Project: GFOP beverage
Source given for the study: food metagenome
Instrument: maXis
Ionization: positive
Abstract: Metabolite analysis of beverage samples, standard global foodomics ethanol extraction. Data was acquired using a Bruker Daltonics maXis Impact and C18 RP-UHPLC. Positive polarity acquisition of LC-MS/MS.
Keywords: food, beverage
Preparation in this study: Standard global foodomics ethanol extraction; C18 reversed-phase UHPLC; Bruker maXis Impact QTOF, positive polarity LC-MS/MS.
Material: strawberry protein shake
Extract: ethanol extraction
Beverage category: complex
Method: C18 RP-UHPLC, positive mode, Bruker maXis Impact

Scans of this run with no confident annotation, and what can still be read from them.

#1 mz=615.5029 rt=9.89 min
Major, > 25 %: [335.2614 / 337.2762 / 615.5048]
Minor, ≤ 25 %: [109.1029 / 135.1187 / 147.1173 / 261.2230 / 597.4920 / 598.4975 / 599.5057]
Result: Mass differences fit H2O to 597.4920. Low-mass fragments fit 147.1173 C11H15+.

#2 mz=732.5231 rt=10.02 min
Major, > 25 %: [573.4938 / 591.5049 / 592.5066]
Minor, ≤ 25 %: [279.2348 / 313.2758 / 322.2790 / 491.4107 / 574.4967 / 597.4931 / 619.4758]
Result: Ion formula C39H75NO9P+; adduct and structure open.

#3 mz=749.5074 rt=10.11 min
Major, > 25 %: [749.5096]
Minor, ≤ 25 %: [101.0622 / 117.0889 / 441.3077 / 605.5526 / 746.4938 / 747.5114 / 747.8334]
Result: Tentative composition C41H75NaO8P+. Another ion of the same compound would help confirm this.

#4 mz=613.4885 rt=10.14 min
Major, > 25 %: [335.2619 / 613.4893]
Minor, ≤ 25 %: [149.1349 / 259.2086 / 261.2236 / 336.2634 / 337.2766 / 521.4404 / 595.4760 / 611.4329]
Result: Unassigned.

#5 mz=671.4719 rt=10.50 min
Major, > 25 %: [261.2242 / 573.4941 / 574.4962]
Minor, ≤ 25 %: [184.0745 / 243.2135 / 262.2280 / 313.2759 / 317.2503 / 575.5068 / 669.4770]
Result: Mass differences fit H3PO4 to 573.4941.

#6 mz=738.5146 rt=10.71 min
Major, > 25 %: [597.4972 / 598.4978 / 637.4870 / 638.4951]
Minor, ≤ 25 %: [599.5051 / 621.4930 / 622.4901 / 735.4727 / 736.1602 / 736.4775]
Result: Mass differences fit C2H8NO4P to 597.4972. Tentative formulas, best first: C41H72NO10+ 0.43.

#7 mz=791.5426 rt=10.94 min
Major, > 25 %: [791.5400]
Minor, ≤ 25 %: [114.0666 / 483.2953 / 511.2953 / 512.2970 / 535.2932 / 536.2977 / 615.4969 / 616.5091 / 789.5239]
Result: Tentative composition C44H80KO9+. Another ion of the same compound would help confirm this.

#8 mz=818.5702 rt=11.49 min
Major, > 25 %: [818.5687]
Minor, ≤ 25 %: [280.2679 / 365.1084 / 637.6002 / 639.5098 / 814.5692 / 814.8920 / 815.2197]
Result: Tentative composition C47H81NO8P+.

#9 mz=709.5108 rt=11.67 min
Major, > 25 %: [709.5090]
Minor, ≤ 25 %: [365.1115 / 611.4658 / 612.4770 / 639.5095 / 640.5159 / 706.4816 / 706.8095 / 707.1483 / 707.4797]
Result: Tentative composition C46H71NaO2P+. A better scan would help confirm this.

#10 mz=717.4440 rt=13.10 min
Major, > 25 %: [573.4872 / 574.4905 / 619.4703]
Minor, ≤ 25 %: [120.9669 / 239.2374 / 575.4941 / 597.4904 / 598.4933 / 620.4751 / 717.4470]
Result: Ion formula C39H67NaO8P+; adduct and structure open.

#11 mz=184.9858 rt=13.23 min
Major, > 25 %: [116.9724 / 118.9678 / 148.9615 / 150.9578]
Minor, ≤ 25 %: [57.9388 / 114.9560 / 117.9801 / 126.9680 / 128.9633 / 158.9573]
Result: Likely inorganic or metal-containing ion.
